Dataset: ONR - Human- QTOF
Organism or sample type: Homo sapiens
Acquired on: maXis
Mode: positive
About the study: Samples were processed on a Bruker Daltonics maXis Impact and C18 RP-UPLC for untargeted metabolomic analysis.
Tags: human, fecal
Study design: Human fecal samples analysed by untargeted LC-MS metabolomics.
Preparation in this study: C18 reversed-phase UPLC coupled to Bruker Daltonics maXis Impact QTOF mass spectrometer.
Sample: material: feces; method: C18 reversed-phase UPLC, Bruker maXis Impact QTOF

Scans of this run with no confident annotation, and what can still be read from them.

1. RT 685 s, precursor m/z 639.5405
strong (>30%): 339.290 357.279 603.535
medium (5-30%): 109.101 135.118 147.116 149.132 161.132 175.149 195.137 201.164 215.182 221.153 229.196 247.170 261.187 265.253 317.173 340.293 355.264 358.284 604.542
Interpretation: Low-mass fragments fit 161.132 C12H17+, 149.132 C11H17+, 109.101 C8H13+.

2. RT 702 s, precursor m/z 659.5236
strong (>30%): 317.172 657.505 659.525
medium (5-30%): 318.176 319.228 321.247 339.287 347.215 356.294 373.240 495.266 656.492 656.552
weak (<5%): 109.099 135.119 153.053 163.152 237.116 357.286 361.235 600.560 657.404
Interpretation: Ion formula probably C39H72NaO6+. The call may need more than this one scan.
Fragment ions: 317.172 C17H26NaO4+ | 319.228 C20H31O3+ | 339.287 C19H40NaO3+ | 361.235 C20H34NaO4+ | 659.525 C39H72NaO6+ (precursor)

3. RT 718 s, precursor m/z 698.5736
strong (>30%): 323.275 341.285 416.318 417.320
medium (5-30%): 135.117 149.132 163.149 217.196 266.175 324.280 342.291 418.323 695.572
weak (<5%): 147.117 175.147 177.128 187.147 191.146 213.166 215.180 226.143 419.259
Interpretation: Tentatively CCCCCCCCC=CCCCCCCCC(=O)OC1CCC2(C)C(CCC3C2CCC2(C)C(C(C)CCC(=O)NCC(=O)O)CCC32)C1 or a related isomer (C44H75NO5, [M+H]+). Class: Steroids and steroid derivatives.
Fragment ions: 135.117 C10H15+ | 147.117 C11H15+ | 149.132 C11H17+ | 177.128 C12H17O+ | 215.180 C16H23+ | 217.196 C16H25+ | 266.175 C15H24NO3+ | 323.275 C24H35+ | 341.285 C24H37O+ | 416.318 C26H42NO3+
Chance of each structure for C44H75NO5 [M+H]+: CCCCCCCCC=CCCCCCCCC(=O)OC1CCC2(C)C(CCC3C2CCC2(C)C(C(C)CCC(=O)NCC(=O)O)CCC32)C1 (64%) | none of these (36%)

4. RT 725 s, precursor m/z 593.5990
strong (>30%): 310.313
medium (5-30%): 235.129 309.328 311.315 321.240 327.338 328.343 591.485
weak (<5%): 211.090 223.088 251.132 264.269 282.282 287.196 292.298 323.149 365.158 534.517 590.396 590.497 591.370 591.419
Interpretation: Ion formula probably C38H77N2O2+. The call may need more than this one scan.

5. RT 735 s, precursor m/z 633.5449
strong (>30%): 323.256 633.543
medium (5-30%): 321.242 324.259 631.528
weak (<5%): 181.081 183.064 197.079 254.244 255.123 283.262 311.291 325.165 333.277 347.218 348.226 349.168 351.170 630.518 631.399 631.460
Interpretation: Ion formula probably C38H74NaO5+. Another ion of the same compound would help confirm this.
Fragment ions: 323.256 C18H36NaO3+ | 333.277 C20H38NaO2+ | 633.543 C38H74NaO5+ (precursor)

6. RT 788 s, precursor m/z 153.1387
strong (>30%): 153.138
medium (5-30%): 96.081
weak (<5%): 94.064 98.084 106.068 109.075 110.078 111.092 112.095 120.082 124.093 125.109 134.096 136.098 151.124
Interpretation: The ion is C9H17N2+. A better scan would help confirm this.
Fragment ions: 96.081 C6H10N+ (loss of C3H7N) | 109.075 C6H9N2+ (loss of C3H8) | 111.092 C6H11N2+ (loss of C3H6) | 153.138 C9H17N2+ (precursor)

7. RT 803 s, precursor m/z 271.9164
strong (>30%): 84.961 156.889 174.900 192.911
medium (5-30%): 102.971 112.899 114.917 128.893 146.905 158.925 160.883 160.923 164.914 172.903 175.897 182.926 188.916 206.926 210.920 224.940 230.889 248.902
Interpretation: Likely inorganic or metal-containing ion.
